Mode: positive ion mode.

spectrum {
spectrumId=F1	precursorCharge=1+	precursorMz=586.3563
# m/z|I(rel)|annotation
55.0544|5|C4H7+
70.0651|22|C4H8N+
72.0807|100|C4H10N+
84.0806|5|C5H10N+
86.0963|13|C5H12N+
126.1276|4|
129.1021|10|C6H13N2O+
143.1178|4|
157.0971|4|
161.0919|6|C6H13N2O3+
171.1125|5|C8H15N2O2+
171.1490|18|C9H19N2O+
183.1123|4|
199.1439|11|C10H19N2O2+
228.1337|15|C10H18N3O3+
299.1702|5|
299.2068|4|
327.2022|18|
388.2179|5|C16H30N5O6+
398.2356|4|
398.2815|8|
426.2701|15|C20H36N5O5+
497.3082|6|C23H41N6O6+
586.3640|5|
}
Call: Likely formula C26H47N7O8 ([M+H]+, ion C26H48N7O8+). Confidence 0.70. Observed at 3.6 min.

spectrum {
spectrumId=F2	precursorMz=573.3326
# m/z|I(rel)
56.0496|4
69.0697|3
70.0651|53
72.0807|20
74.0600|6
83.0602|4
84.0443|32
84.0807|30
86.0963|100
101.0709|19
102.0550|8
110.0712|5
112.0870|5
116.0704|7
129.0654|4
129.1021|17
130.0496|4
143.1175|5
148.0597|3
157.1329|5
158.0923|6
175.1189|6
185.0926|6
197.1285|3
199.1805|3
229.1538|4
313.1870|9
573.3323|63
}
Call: Fragments with one fitting formula: 158.0923 C6H12N3O2+, 129.1021 C6H13N2O+, 116.0704 C5H10NO2+, 102.0550 C4H8NO2+, 101.0709 C4H9N2O+, 86.0963 C5H12N+, 84.0807 C5H10N+, 84.0443 C4H6NO+, 74.0600 C3H8NO+, 72.0807 C4H10N+, 70.0651 C4H8N+. Often a marker: 86.0963 (leucine or isoleucine immonium), 84.0807 (lysine or pipecolate immonium), 84.0443 (glutamate or glutamine fragment); isomers are possible. No formula scored well. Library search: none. Observed at 3.6 min.

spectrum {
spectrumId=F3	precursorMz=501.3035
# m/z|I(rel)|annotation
69.0698|4|
70.0651|20|C4H8N+
72.0807|33|C4H10N+
83.0603|9|C4H7N2+
84.0443|21|C4H6NO+
84.0806|17|C5H10N+
86.0963|100|C5H12N+
90.0550|6|C3H8NO2+
101.0708|11|C4H9N2O+
129.1020|9|C6H13N2O+
131.1177|6|C6H15N2O+
143.1176|7|C7H15N2O+
147.0768|4|
155.0818|3|
157.1335|6|C8H17N2O+
171.1129|11|C8H15N2O2+
185.1281|4|
200.1029|16|C8H14N3O3+
201.0869|10|C8H13N2O4+
218.1133|17|C8H16N3O4+
242.1496|20|C11H20N3O3+
260.1601|9|C11H22N3O4+
284.1970|4|C14H26N3O3+
313.1852|4|
331.1969|6|C14H27N4O5+
412.2528|4|
}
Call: Best ion formula, uncertain: C22H41N6O7+. Confidence 0.67. Observed at 3.6 min.

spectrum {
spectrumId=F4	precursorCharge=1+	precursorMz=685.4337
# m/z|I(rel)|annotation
60.0558|3|
69.0699|4|C5H9+
70.0651|47|C4H8N+
72.0807|19|C4H10N+
74.0598|6|C3H8NO+
84.0806|12|C5H10N+
86.0963|78|C5H12N+
87.0550|7|C3H7N2O+
99.0551|6|C4H7N2O+
110.0713|4|C5H8N3+
113.0709|7|C5H9N2O+
115.0867|3|C5H11N2O+
116.0704|5|C5H10NO2+
127.0865|4|C6H11N2O+
129.1022|9|C6H13N2O+
130.0865|4|C6H12NO2+
141.0658|13|C6H9N2O2+
143.1181|10|C7H15N2O+
147.1128|4|C6H15N2O2+
155.0818|10|C7H11N2O2+
158.0923|35|C6H12N3O2+
175.1187|11|C6H15N4O2+
185.1643|5|C10H21N2O+
186.0871|28|C7H12N3O3+
240.1340|4|C11H18N3O3+
299.1699|11|C12H27O8+
414.2714|6|C19H36N5O5+
685.4323|100|C30H57N10O8+ (precursor)
}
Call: Likely formula C30H56N10O8 ([M+H]+, ion C30H57N10O8+). Confidence 0.78. Observed at 3.6 min.

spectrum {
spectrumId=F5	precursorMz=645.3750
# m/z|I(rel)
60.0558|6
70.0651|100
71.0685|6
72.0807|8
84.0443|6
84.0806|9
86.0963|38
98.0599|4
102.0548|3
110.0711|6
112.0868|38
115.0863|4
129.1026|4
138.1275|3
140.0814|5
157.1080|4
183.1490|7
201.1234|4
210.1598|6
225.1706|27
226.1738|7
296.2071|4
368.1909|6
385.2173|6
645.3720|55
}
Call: Likely formula C27H49N9O9 ([M+H]+, ion C27H50N9O9+). What was isolated is the M+1 isotope of that ion. Confidence 0.87. Observed at 3.6 min.

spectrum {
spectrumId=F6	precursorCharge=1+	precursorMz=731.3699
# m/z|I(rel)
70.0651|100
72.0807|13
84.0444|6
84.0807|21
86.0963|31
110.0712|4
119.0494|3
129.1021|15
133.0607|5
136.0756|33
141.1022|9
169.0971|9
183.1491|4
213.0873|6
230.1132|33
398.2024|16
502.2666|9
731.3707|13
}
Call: Fragments with one fitting formula: 169.0971 C8H13N2O2+, 141.1022 C7H13N2O+, 136.0756 C8H10NO+, 129.1021 C6H13N2O+, 86.0963 C5H12N+, 84.0807 C5H10N+, 84.0444 C4H6NO+, 72.0807 C4H10N+, 70.0651 C4H8N+. Often a marker: 136.0756 (tyrosine immonium), 86.0963 (leucine or isoleucine immonium), 84.0807 (lysine or pipecolate immonium); isomers are possible. Tentative formulas, best first: C33H55N4O14+ (score 0.11, explains 100%). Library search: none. Observed at 3.6 min.

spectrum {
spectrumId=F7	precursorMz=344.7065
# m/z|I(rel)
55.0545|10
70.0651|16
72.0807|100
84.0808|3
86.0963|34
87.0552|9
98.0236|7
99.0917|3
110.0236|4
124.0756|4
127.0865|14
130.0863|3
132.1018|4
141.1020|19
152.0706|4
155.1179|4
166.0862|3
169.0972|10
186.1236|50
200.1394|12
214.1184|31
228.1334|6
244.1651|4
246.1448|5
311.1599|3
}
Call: Fragments with one fitting formula: 141.1020 C7H13N2O+, 127.0865 C6H11N2O+, 98.0236 C4H4NO2+, 87.0552 C3H7N2O+, 86.0963 C5H12N+, 72.0807 C4H10N+, 70.0651 C4H8N+, 55.0545 C4H7+. Often a marker: 86.0963 (leucine or isoleucine immonium), 70.0651 (proline immonium); isomers are possible. No formula scored well. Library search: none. Observed at 3.7 min.

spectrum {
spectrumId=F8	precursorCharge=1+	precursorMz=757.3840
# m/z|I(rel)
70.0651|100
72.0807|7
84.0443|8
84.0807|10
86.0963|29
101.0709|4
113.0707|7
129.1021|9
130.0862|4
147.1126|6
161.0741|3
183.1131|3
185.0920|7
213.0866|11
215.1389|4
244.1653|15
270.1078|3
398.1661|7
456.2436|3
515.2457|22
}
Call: Fragments with one fitting formula: 147.1126 C6H15N2O2+, 129.1021 C6H13N2O+, 113.0707 C5H9N2O+, 86.0963 C5H12N+, 84.0807 C5H10N+, 84.0443 C4H6NO+, 72.0807 C4H10N+, 70.0651 C4H8N+. Often a marker: 86.0963 (leucine or isoleucine immonium), 70.0651 (proline immonium); isomers are possible. No formula scored well. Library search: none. Observed at 3.7 min.

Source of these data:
Species: Mus musculus
Instrument: Q Exactive
Preparation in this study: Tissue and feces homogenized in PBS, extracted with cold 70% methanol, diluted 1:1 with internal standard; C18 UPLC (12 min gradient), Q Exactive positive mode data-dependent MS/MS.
Extract: 70% methanol
Material: duodenum
Genotype: wild type
Project: BAAT knockout mouse metabolome
Accession: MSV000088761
